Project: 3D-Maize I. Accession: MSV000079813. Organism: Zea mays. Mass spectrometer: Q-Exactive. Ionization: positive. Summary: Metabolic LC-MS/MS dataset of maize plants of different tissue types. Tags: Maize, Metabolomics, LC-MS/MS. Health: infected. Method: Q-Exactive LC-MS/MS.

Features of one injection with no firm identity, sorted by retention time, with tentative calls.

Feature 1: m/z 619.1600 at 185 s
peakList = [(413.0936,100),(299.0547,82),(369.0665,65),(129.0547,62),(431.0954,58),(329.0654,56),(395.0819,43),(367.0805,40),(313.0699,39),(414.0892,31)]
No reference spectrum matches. Formula: undetermined. Fragments with one fitting formula: 129.0547 C6H9O3+.

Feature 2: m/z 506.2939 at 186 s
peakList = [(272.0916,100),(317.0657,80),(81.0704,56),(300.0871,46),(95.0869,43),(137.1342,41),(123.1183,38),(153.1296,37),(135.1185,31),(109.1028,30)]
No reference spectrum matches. Formula: undetermined. Fragments with one fitting formula: 81.0704 C6H9+.

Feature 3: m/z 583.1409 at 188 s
peakList = [(583.1419,100,"C27H28NaO13+ (precursor)"),(437.0835,67,"C21H18NaO9+ (loss of C6H10O4)"),(317.0414,55,"C17H10NaO5+"),(335.0519,27,"C17H12NaO6+"),(419.0725,26,"C21H16NaO8+ (loss of C6H12O5)"),(347.0944,25,"C12H20NaO10+"),(439.0986,23,"C21H20NaO9+ (loss of C6H8O4)"),(421.0914,23),(438.0880,22),(305.0414,19,"C16H10NaO5+")]
Ion C27H28NaO13+, likely [M+Na]+ of C27H28O13; structure open. Class: Flavonoids. Estimated probability 0.96.
Possible structures for C27H28O13 [M+Na]+ (probability): 0.28 Apimaysin, CC1OC(c2c(O)cc3oc(-c4ccc(O)cc4)cc(=O)c3c2O)C(OC2OC(C)C(O)C(O)C2O)C(O)C1=O; 0.06 CC1OC(c2c(O)cc(O)c3c(=O)cc(-c4ccc(O)cc4)oc23)C(OC2OC(C)C(O)C(O)C2O)C(O)C1=O (in silico); 0.66 other

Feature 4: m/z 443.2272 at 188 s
peakList = [(127.0391,100,"C6H7O3+"),(109.0288,34,"C6H5O2+"),(213.0393,28,"C9H9O6+"),(313.0705,27),(81.0341,27,"C5H5O+"),(85.0290,21,"C4H5O2+"),(409.0905,15),(427.1028,14),(99.0445,13,"C5H7O2+"),(381.0972,11)]
Tentative composition C22H35O9+. Estimated probability 0.80.

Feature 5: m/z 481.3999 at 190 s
peakList = [(481.3996,100,"C28H53N2O4+ (precursor)"),(140.1433,53,"C9H18N+"),(342.2642,12,"C19H36NO4+ (loss of C9H17N)"),(439.2304,11),(123.1184,11),(81.0704,5,"C6H9+"),(84.0812,5,"C5H10N+"),(397.2212,4),(141.1470,4),(343.2721,3)]
Ion C28H53N2O4+, likely [M+H]+ of C28H52N2O4; structure open. A better scan would help confirm this. Estimated probability 0.79.
Possible structures for C28H52N2O4 [M+H]+ (probability): 0.20 Bis(2,2,6,6-tetramethyl-4-piperidyl)sebacate, CC1(C)CC(OC(=O)CCCCCCCCC(=O)OC2CC(C)(C)NC(C)(C)C2)CC(C)(C)N1; 0.04 bis(2,2,6,6-tetramethylpiperidin-3-yl) decanedioate, CC1(C)CCC(OC(=O)CCCCCCCCC(=O)OC2CCC(C)(C)NC2(C)C)C(C)(C)N1; 0.76 other

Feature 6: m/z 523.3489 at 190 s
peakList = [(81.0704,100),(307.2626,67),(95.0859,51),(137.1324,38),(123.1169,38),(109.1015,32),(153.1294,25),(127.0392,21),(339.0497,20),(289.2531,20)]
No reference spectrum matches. Formula candidates: C27H47N4O6+, score 0.12. Fragments with one fitting formula: 137.1324 C10H17+, 127.0392 C6H7O3+, 123.1169 C9H15+, 109.1015 C8H13+, 95.0859 C7H11+, 81.0704 C6H9+.

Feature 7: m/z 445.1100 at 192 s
peakList = [(313.0701,100,"C17H13O6+ (loss of C5H8O4)"),(409.0919,56,"C22H17O8+ (loss of 2 H2O)"),(211.1689,47),(427.1026,42,"C22H19O9+ (loss of H2O)"),(381.0966,39,"C21H17O7+ (loss of CH2O2 + H2O)"),(357.0605,35,"C18H13O8+ (loss of C4H8O2)"),(367.0812,35,"C20H15O7+ (loss of C2H6O3)"),(343.0816,32,"C18H15O7+ (loss of C4H6O3)"),(339.0916,26),(311.0601,26)]
Ion C22H21O10+, likely [M+H]+ of C22H20O10; structure open. Class: Flavonoids. Estimated probability 0.71.

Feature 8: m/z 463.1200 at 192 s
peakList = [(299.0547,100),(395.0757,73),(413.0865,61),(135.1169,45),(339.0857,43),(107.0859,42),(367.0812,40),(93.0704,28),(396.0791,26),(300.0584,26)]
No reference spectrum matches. Formula: undetermined. Fragments with one fitting formula: 135.1169 C10H15+, 107.0859 C8H11+, 93.0704 C7H9+.

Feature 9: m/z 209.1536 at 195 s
peakList = [(109.0652,100,"C7H9O+ (loss of C6H12O)"),(191.1430,43,"C13H19O+ (loss of H2O)"),(135.0805,35,"C9H11O+ (loss of C4H10O)"),(109.1015,20,"C8H13+ (loss of C5H8O2)"),(151.1118,16,"C10H15O+ (loss of C3H6O)"),(209.1536,14,"C13H21O2+ (precursor)"),(173.1324,12,"C13H17+ (loss of 2 H2O)"),(123.0807,10,"C8H11O+ (loss of C5H10O)"),(110.0685,9),(107.0860,9,"C8H11+ (loss of C5H10O2)")]
Ion C13H21O2+, likely [M+H]+ of C13H20O2; structure open. Estimated probability 0.84.

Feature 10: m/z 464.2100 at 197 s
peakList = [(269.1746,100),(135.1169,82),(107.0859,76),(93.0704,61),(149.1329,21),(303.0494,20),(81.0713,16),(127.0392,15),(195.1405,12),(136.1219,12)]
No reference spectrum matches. Formula: undetermined. Fragments with one fitting formula: 149.1329 C11H17+, 135.1169 C10H15+, 127.0392 C6H7O3+, 107.0859 C8H11+, 93.0704 C7H9+.

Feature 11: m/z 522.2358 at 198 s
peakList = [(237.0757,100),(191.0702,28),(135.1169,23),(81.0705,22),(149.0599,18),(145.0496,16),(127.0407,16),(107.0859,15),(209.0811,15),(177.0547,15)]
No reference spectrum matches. Formula: undetermined. Fragments with one fitting formula: 135.1169 C10H15+, 107.0859 C8H11+, 81.0705 C6H9+.

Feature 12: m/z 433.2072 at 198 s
peakList = [(155.0703,100,"C8H11O3+"),(173.0810,18,"C8H13O4+"),(111.0445,17,"C6H7O2+"),(217.1070,11,"C10H17O5+"),(83.0498,9,"C5H7O+"),(156.0759,9),(389.1886,8),(353.0716,7),(379.0878,7),(129.0563,7)]
Ion C20H33O10+, likely [M+H]+ of C20H32O10; structure open. A better scan would help confirm this. Estimated probability 0.71.
Possible structures for C20H32O10 [M+H]+ (probability): 0.21 1,4,7,14,17,20-hexaoxacyclohexacosane-8,13,21,26-tetrone, O=C1CCCCC(=O)OCCOCCOC(=O)CCCCC(=O)OCCOCCO1; 0.79 other

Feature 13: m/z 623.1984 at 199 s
peakList = [(409.0916,100),(313.0704,78,"C17H13O6+"),(329.0653,73,"C17H13O7+"),(427.1022,63,"C22H19O9+ (loss of C7H16O6)"),(381.0967,56,"C21H17O7+"),(353.1020,38,"C20H17O6+"),(445.1126,34,"C22H21O10+ (loss of C7H14O5)"),(410.0952,32),(85.0290,24,"C4H5O2+"),(343.0811,23,"C18H15O7+")]
Ion C29H35O15+, likely [M+H]+ of C29H34O15; structure open. Estimated probability 0.77.

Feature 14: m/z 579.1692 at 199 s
peakList = [(397.0913,100,"C21H17O8+ (loss of C6H14O6)"),(433.1114,80,"C21H21O10+ (loss of C6H10O4)"),(353.0653,72,"C19H13O7+"),(379.0809,63),(329.0660,62,"C17H13O7+"),(85.0290,54,"C4H5O2+"),(299.0548,51,"C16H11O6+"),(415.1004,40),(398.0942,28),(300.0632,27,"C16H12O6+•")]
[M+H]+ of C27H30O14; a weak lead is CC1OC(OC2C(c3c(O)cc4oc(-c5ccc(O)c(O)c5)cc(=O)c4c3O)OC(C)C(O)C2O)C(O)C(O)C1O or something close to it. Estimated probability 0.51.

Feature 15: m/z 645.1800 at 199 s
peakList = [(645.1801,100,"C29H34NaO15+ (precursor)"),(467.0949,71,"C22H20NaO10+ (loss of C7H14O5)"),(161.0619,54),(345.0792,35,"C12H18NaO10+"),(613.1510,32,"C28H30NaO14+ (loss of CH4O)"),(299.0544,30),(449.0838,28,"C22H18NaO9+ (loss of C7H16O6)"),(483.2183,27),(193.0890,23),(363.0537,19,"C11H16NaO12+")]
Ion C29H34NaO15+, likely [M+Na]+ of C29H34O15; structure open. A better scan would help confirm this. Estimated probability 0.89.

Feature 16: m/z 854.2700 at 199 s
peakList = [(109.0287,100,"C6H5O2+"),(127.0391,94,"C6H7O3+"),(323.0909,24,"C19H15O5+"),(229.0744,24,"C13H11NO3+•"),(187.0629,21,"C11H9NO2+•"),(169.0498,19,"C8H9O4+"),(81.0348,18),(340.0935,16,"C19H16O6+•"),(97.0298,13),(259.1001,12,"C18H13NO+•")]
Tentative composition C38H48NO21+. Estimated probability 0.51.

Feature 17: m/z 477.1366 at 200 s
peakList = [(477.1370,100,"C21H26NaO11+ (precursor)"),(433.1469,45,"C20H26NaO9+ (loss of CO2)"),(355.0995,38,"C14H20NaO9+ (loss of C7H6O2)"),(177.1637,36,"C13H21+"),(133.0648,33,"C9H9O+"),(311.1105,27,"C13H20NaO7+ (loss of C8H6O4)"),(211.1694,25,"C13H23O2+"),(229.1837,23),(85.0291,21,"C4H5O2+"),(127.0408,16)]
Ion C21H26NaO11+, likely [M+Na]+ of C21H26O11; structure open. Estimated probability 0.77.

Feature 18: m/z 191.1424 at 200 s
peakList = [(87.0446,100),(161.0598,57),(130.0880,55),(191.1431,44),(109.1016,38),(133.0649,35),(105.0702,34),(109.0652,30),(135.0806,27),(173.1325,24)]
Composition C13H19O+; not identified further. A better scan would help confirm this. Much of the strong signal is not assigned to this ion.

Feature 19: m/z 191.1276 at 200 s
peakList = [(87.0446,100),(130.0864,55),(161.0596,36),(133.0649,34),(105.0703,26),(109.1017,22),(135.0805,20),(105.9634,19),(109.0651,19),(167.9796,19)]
Ion C9H19O4+, likely [M+H]+ of C9H18O4; structure open.

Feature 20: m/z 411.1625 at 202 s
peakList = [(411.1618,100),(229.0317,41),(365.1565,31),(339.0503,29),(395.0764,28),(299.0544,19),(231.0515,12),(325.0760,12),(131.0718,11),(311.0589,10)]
Tentative composition C18H28NaO9+. This ion alone may not settle the call.

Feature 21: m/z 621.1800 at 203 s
peakList = [(341.0655,100,"C18H13O7+"),(313.0702,85,"C17H13O6+"),(299.0548,64,"C16H11O6+"),(129.0548,53,"C6H9O3+"),(329.0653,49,"C17H13O7+"),(351.0858,47,"C20H15O6+"),(409.0924,47,"C22H17O8+"),(397.0910,44,"C21H17O8+"),(411.1069,42,"C22H19O8+"),(413.1358,40)]
Ion C29H33O15+, likely [M+H]+ of C29H32O15; structure open. A better scan would help confirm this. Estimated probability 0.88.

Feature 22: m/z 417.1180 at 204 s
peakList = [(299.0547,100,"C16H11O6+ (loss of C5H10O3)"),(337.0704,86,"C19H13O6+ (loss of C2H8O3)"),(381.0968,67,"C21H17O7+ (loss of 2 H2O)"),(399.1077,65,"C21H19O8+ (loss of H2O)"),(313.0700,55,"C17H13O6+ (loss of C4H8O3)"),(355.0809,46,"C19H15O7+ (loss of C2H6O2)"),(287.0557,32,"C15H11O6+ (loss of C6H10O3)"),(325.0705,29,"C18H13O6+ (loss of C3H8O3)"),(343.0878,23),(382.1006,21)]
[M+H]+ of C21H20O9; a weak lead is CC1OC(c2c(O)cc(O)c3c(=O)cc(-c4ccc(O)c(O)c4)oc23)CC(O)C1O or something close to it. Estimated probability 0.51.
Possible structures for C21H20O9 [M+H]+ (probability): 0.13 CC1OC(c2c(O)cc(O)c3c(=O)cc(-c4ccc(O)c(O)c4)oc23)CC(O)C1O; 0.04 CC1OC(c2c(O)cc3oc(-c4ccc(O)c(O)c4)cc(=O)c3c2O)CC(O)C1O; 0.83 other

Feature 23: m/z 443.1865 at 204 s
peakList = [(443.1886,100,"C19H32NaO10+ (precursor)"),(399.1989,73,"C18H32NaO8+ (loss of CO2)"),(357.1886,21,"C16H30NaO7+ (loss of C3H2O3)"),(400.2020,20),(313.0705,6),(195.1360,6,"C10H20NaO2+"),(127.0404,4),(401.2131,4),(81.0713,4),(123.1184,4)]
Ion C19H32NaO10+, likely [M+Na]+ of C19H32O10; structure open. This ion alone may not settle the call. Estimated probability 0.83.

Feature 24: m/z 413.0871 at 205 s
peakList = [(339.0498,100,"C18H11O7+ (loss of C3H6O2)"),(340.0532,26),(353.0653,16,"C19H13O7+ (loss of C2H4O2)"),(311.0550,9,"C17H11O6+ (loss of C4H6O3)"),(313.0698,8,"C17H13O6+ (loss of C4H4O3)"),(299.0550,8,"C16H11O6+ (loss of C5H6O3)"),(339.0117,5),(395.0771,4,"C21H15O8+ (loss of H2O)")]
Ion C21H17O9+, likely [M+H]+ of C21H16O9; structure open. Estimated probability 0.82.

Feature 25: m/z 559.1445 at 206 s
peakList = [(413.0859,100,"C21H17O9+ (loss of C6H10O4)"),(85.0289,76,"C4H5O2+"),(379.0812,55,"C21H15O7+ (loss of C6H12O6)"),(397.0907,54,"C21H17O8+ (loss of C6H10O5)"),(299.0551,52,"C16H11O6+"),(325.0766,51,"C11H17O11+"),(395.0767,50,"C21H15O8+ (loss of C6H12O5)"),(283.0600,44,"C16H11O5+"),(215.1277,33,"C11H19O4+"),(414.0891,31)]
Tentative composition C27H27O13+. A better scan would help confirm this. Estimated probability 0.76.
Possible structures for C27H30O15 [M+H-2H2O]+ (probability): 0.06 Vicenin 2, O=c1cc(-c2ccc(O)cc2)oc2c(C3OC(CO)C(O)C(O)C3O)c(O)c(C3OC(CO)C(O)C(O)C3O)c(O)c12; 0.05 O=c1c(-c2ccc(O)cc2)coc2c(C3OC(CO)C(O)C(O)C3O)c(O)c(C3OC(CO)C(O)C(O)C3O)c(O)c12; 0.89 other

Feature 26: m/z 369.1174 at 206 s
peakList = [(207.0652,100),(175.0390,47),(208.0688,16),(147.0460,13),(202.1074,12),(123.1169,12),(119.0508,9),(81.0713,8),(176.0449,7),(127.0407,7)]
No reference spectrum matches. Formula: undetermined. Losses from the precursor: C6H10O5 to 207.0652. Fragments with one fitting formula: 123.1169 C9H15+.

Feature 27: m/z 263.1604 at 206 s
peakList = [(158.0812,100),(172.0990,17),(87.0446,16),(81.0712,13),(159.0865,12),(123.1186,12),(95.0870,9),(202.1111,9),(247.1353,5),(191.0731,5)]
Tentative composition C14H24NaO3+. The call may need more than this one scan. Much of the strong signal is not assigned to this ion.

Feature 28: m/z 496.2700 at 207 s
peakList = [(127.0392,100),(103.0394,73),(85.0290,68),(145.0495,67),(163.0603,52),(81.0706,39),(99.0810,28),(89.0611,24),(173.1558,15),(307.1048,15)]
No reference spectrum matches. Formula candidates: C29H38NO6+, score 0.61. If C29H38NO6+: peaks explained: 163.0603 C6H11O5+, 145.0495 C6H9O4+, 127.0392 C6H7O3+, 103.0394 C4H7O3+, 99.0810 C6H11O+, 85.0290 C4H5O2+, 81.0706 C6H9+.

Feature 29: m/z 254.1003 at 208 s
peakList = [(172.0968,100,"C8H14NO3+ (loss of C2H3NaO2)"),(87.0446,51,"C4H7O2+ (loss of C6H10NNaO3)"),(254.1042,15),(173.1004,12),(186.1127,12,"C9H16NO3+ (loss of CHNaO2)"),(101.0612,7),(194.0815,7,"C10H12NO3+ (loss of H5NaO2)"),(232.9307,5),(81.0712,5),(172.0762,4)]
Ion C10H17NNaO5+, likely [M+Na]+ of C10H17NO5; structure open. This ion alone may not settle the call. Estimated probability 0.89.

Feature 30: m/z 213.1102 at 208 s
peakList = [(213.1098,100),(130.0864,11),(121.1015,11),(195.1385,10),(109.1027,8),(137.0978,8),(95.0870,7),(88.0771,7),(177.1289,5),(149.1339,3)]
Tentative composition C9H18NaO4+. This ion alone may not settle the call.
